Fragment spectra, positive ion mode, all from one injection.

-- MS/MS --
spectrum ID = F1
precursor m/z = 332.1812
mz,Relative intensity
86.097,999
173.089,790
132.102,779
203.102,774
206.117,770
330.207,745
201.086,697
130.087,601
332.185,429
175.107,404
Ion formula probably C14H26N3O6+. (p = 0.84). Eluted at 1.4 min.
Chance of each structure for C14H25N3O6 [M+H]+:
  0.14 Glu-Ala-Leu, CC(C)CC(NC(=O)C(C)NC(=O)C(N)CCC(=O)O)C(=O)O
  0.10 Ala-Glu-Ile, CCC(C)C(NC(=O)C(CCC(=O)O)NC(=O)C(C)N)C(=O)O
  0.05 Glu-Ala-Ile, CCC(C)C(NC(=O)C(C)NC(=O)C(N)CCC(=O)O)C(=O)O
  0.71 other
Peak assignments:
  86.097 C5H12N+
  130.087 C6H12NO2+
  132.102 C6H14NO2+
  175.107 C7H15N2O3+
  201.086 C8H13N2O4+
  203.102 C8H15N2O4+
  206.117 C12H16NO2+
  332.185 precursor

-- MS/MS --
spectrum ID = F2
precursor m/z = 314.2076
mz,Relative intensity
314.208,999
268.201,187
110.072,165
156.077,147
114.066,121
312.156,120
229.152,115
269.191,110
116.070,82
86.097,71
Ion formula probably C15H28N3O4+. Eluted at 1.5 min.

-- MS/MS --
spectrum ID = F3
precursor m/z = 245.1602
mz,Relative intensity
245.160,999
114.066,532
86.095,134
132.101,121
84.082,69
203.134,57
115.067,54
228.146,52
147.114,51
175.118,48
Likely formula C10H20N4O3 ([M+H]+, ion C10H21N4O3+). A better scan would help confirm this. (p = 0.72). Eluted at 1.5 min.
Peak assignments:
  84.082 C5H10N+
  114.066 C4H8N3O+
  132.101 C6H14NO2+
  175.118 C6H15N4O2+
  245.160 precursor

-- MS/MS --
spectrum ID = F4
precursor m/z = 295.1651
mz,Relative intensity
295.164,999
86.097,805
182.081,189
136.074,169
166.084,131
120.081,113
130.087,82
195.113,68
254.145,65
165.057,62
Tentatively H-Leu-Tyr-OH, CC(C)CC(N)C(=O)NC(Cc1ccc(O)cc1)C(=O)O or a related isomer (C15H22N2O4, [M+H]+). Likely class: Carboxylic acids and derivatives. (p = 0.52). Eluted at 1.5 min.
Chance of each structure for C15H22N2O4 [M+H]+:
  0.52 H-Leu-Tyr-OH, CC(C)CC(N)C(=O)NC(Cc1ccc(O)cc1)C(=O)O
  0.11 Ile-Tyr, CCC(C)C(N)C(=O)NC(Cc1ccc(O)cc1)C(=O)O
  0.37 other
Peak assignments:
  86.097 C5H12N+
  120.081 C8H10N+
  130.087 C6H12NO2+
  182.081 C9H12NO3+
  195.113 C10H15N2O2+
  295.164 precursor

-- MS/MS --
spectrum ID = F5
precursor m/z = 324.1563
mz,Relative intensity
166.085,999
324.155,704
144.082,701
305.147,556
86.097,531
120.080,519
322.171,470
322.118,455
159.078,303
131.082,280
Ion formula probably C15H22N3O5+. Eluted at 1.5 min.

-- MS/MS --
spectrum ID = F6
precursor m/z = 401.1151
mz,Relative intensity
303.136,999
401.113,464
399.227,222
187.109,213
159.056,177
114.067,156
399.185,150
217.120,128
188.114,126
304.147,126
[M+H]+ of C13H25N2O8PS; best candidate, uncertain: S-acetylphosphopantotheine, CC(=O)SCCNC(=O)CCNC(=O)C(O)C(C)(C)COP(=O)(O)O. Likely class: Carboxylic acids and derivatives. A better scan would help confirm this. (p = 0.58). Eluted at 1.5 min.
Chance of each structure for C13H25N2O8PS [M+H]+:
  0.58 S-acetylphosphopantotheine, CC(=O)SCCNC(=O)CCNC(=O)C(O)C(C)(C)COP(=O)(O)O
  0.42 other
Peak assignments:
  159.056 C9H7N2O+
  187.109 C8H15N2O3+
  217.120 C9H17N2O4+
  303.136 C13H23N2O4S+
  401.113 precursor

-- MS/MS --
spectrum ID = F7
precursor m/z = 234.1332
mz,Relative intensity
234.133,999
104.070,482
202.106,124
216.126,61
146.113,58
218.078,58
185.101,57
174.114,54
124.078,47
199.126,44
Likely formula C10H19NO5 ([M+H]+, ion C10H20NO5+). (p = 0.87). Eluted at 1.6 min.
Chance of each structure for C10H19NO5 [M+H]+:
  0.18 Hopantenic acid, CC(C)(CO)C(O)C(=O)NCCCC(=O)O
  0.09 Methyl pantothenate, COC(=O)CCNC(=O)C(O)C(C)(C)CO
  0.73 other
Peak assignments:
  104.070 C4H10NO2+
  174.114 C8H16NO3+
  234.133 precursor

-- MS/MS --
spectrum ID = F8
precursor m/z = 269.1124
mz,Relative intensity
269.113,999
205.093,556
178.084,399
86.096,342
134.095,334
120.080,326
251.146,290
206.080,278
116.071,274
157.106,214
By mass alone: 116.071 C5H10NO2+, 86.096 C5H12N+. Possible markers: 86.096 (leucine or isoleucine immonium). Eluted at 1.7 min.

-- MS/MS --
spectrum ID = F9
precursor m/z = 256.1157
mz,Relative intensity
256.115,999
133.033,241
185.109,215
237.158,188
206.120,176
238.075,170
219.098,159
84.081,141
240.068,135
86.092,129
Ion formula probably C10H19NNaO5+. Another ion of the same compound would help confirm this. Eluted at 1.7 min.

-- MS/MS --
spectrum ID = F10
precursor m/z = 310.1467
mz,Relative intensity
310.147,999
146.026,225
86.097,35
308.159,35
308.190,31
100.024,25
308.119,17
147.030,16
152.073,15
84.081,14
By mass alone: 86.097 C5H12N+, 84.081 C5H10N+. Possible markers: 86.097 (leucine or isoleucine immonium). Eluted at 1.7 min.

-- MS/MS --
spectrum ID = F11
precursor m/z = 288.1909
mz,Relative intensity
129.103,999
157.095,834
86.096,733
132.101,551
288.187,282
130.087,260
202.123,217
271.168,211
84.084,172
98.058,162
Likely formula C13H25N3O4 ([M+H]+, ion C13H26N3O4+). A better scan would help confirm this. (p = 0.79). Eluted at 1.7 min.
Peak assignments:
  86.096 C5H12N+
  129.103 C6H13N2O+
  130.087 C6H12NO2+
  132.101 C6H14NO2+

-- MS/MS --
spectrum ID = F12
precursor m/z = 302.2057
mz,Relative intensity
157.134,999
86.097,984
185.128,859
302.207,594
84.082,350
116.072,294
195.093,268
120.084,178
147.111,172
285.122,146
Ion formula probably C14H28N3O4+. A better scan would help confirm this. (p = 0.83). Eluted at 1.7 min.
Peak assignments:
  84.082 C5H10N+
  86.097 C5H12N+
  157.134 C8H17N2O+
  185.128 C9H17N2O2+
  302.207 precursor

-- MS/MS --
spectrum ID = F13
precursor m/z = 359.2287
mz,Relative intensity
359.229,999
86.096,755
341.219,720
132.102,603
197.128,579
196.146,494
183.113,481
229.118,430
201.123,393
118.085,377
Ion formula probably C16H31N4O5+. (p = 0.84). Eluted at 1.7 min.
Chance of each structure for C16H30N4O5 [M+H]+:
  0.18 Leu-Asn-Ile, CCC(C)C(NC(=O)C(CC(N)=O)NC(=O)C(N)CC(C)C)C(=O)O
  0.10 Leu-Asn-Leu, CC(C)CC(N)C(=O)NC(CC(N)=O)C(=O)NC(CC(C)C)C(=O)O
  0.06 Ile-Asn-Ile, CCC(C)C(N)C(=O)NC(CC(N)=O)C(=O)NC(C(=O)O)C(C)CC
  0.04 Ile-Asn-Leu, CCC(C)C(N)C(=O)NC(CC(N)=O)C(=O)NC(CC(C)C)C(=O)O
  0.62 other
Peak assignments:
  86.096 C5H12N+
  118.085 C5H12NO2+
  132.102 C6H14NO2+
  183.113 C9H15N2O2+
  197.128 C10H17N2O2+
  201.123 C9H17N2O3+
  229.118 C10H17N2O4+
  341.219 C16H29N4O4+
  359.229 precursor

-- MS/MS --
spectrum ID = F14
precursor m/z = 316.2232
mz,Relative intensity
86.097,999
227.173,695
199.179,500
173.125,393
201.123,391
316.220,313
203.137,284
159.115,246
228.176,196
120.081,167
Likely formula C15H29N3O4 ([M+H]+, ion C15H30N3O4+). A better scan would help confirm this. (p = 0.84). Eluted at 1.7 min.
Peak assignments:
  86.097 C5H12N+
  120.081 C8H10N+
  199.179 C11H23N2O+
  201.123 C9H17N2O3+
  316.220 precursor

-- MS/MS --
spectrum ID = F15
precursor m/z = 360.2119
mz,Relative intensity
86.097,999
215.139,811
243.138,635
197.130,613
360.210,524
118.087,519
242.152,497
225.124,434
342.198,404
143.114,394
By mass alone: 118.087 C5H12NO2+, 86.097 C5H12N+. Possible markers: 86.097 (leucine or isoleucine immonium). Tentative formulas, best first: C16H30N3O6+ 0.23. Eluted at 1.8 min.

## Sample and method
Species: Mus musculus
MS platform: maXis
Study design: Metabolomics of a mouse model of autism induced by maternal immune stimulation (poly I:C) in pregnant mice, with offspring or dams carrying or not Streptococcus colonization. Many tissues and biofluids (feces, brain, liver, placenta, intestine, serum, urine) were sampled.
Material: cecum
Study: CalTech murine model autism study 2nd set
